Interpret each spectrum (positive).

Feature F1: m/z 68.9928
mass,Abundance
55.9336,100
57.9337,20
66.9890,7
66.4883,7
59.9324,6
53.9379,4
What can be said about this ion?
Reads as inorganic or metal-containing ion. Elutes at 27.6 min.

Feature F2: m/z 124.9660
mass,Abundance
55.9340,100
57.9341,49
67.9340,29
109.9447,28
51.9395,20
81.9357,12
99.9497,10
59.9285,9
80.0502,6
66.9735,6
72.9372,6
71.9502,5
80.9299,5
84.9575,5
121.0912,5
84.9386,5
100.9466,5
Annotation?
Reads as inorganic or metal-containing ion. Elutes at 27.6 min.

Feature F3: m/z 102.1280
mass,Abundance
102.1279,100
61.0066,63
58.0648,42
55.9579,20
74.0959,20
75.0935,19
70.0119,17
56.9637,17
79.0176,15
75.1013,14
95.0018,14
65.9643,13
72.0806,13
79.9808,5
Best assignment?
Ion C6H16N+, likely [M+H]+ of C6H15N; structure open. Much of the strong signal is not assigned to this ion. Elutes at 27.5 min.

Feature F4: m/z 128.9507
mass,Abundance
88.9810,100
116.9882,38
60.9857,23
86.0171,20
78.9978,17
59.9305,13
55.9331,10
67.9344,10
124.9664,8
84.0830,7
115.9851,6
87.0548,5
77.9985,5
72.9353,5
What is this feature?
Reads as inorganic or metal-containing ion. Elutes at 27.6 min.

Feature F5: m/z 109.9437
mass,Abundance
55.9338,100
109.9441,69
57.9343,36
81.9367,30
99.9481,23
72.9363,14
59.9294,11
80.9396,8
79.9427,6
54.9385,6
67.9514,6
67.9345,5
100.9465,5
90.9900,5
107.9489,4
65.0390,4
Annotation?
Reads as inorganic or metal-containing ion. Elutes at 27.5 min.

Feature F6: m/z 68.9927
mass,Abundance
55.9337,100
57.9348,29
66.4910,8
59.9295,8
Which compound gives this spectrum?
Reads as inorganic or metal-containing ion. Elutes at 27.4 min.

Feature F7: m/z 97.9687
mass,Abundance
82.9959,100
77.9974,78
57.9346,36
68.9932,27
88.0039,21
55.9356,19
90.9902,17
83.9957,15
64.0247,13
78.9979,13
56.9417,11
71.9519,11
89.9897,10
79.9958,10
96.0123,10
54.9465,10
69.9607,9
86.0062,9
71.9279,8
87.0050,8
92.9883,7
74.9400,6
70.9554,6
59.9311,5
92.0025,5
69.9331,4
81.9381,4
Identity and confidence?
Reads as inorganic or metal-containing ion. A better scan would help confirm this. Elutes at 27.5 min.

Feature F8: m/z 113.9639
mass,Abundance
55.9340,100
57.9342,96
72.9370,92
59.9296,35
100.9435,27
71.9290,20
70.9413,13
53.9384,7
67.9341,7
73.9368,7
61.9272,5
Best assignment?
Reads as inorganic or metal-containing ion. Elutes at 27.5 min.

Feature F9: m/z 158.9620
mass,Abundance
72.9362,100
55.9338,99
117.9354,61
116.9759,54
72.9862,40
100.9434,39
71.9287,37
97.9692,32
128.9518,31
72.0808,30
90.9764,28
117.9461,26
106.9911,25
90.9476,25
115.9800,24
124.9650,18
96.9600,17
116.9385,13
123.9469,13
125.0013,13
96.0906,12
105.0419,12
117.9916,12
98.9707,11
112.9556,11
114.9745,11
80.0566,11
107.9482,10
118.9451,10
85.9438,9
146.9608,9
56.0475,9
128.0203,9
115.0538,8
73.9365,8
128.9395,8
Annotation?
Reads as inorganic or metal-containing ion. Elutes at 27.5 min.

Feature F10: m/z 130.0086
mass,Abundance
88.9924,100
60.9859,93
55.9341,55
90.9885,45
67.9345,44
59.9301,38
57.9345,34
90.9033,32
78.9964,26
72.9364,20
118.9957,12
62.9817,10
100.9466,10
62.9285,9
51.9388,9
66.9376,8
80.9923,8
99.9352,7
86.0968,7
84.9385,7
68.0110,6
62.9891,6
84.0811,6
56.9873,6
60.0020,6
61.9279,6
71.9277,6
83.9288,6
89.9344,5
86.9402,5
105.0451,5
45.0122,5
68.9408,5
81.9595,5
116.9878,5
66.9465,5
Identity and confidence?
Reads as inorganic or metal-containing ion. A better scan would help confirm this. Elutes at 27.6 min.

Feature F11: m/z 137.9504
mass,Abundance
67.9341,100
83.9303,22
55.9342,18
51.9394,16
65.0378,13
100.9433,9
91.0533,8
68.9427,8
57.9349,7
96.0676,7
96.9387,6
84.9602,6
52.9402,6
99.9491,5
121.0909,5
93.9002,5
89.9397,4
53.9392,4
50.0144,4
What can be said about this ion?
Reads as inorganic or metal-containing ion. Elutes at 27.6 min.

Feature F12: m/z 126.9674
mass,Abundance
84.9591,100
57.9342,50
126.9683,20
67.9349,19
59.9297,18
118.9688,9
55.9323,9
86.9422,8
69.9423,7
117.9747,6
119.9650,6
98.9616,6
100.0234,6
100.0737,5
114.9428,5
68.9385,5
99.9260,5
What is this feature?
Reads as inorganic or metal-containing ion. Elutes at 27.5 min.

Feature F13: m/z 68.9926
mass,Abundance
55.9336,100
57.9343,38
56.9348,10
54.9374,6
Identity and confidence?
Reads as inorganic or metal-containing ion. Elutes at 27.4 min.

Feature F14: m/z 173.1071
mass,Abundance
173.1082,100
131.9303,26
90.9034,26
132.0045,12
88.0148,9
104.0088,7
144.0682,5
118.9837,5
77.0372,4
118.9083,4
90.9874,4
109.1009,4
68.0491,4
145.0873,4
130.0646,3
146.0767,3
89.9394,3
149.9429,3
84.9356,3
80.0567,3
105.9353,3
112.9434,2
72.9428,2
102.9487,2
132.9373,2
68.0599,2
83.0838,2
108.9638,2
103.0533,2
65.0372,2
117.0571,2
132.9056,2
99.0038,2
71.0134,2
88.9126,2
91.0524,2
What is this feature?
Ion formula probably C11H13N2+. A better scan would help confirm this. Elutes at 27.5 min.

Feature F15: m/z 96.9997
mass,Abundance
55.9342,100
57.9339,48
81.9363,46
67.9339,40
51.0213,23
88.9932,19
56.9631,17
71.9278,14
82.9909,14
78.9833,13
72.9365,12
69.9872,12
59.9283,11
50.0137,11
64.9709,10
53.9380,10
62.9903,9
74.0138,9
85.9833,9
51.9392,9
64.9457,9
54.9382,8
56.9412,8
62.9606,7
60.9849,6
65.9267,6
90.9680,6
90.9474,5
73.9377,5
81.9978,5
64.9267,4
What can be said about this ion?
Reads as inorganic or metal-containing ion. Elutes at 27.5 min.

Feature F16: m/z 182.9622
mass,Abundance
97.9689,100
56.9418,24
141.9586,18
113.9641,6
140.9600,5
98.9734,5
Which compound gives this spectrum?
Reads as inorganic or metal-containing ion. Elutes at 27.6 min.

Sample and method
Species: Pseudomonas aeruginosa
Instrument: timsTOF Pro
This injection: material: bacterial cell pellet; strain: isolate Psae1837; extract: methanol; method: reversed-phase C18 LC-MS, ESI positive, timsTOF Pro; time: grown to OD600 about 2; medium: LB medium
Title: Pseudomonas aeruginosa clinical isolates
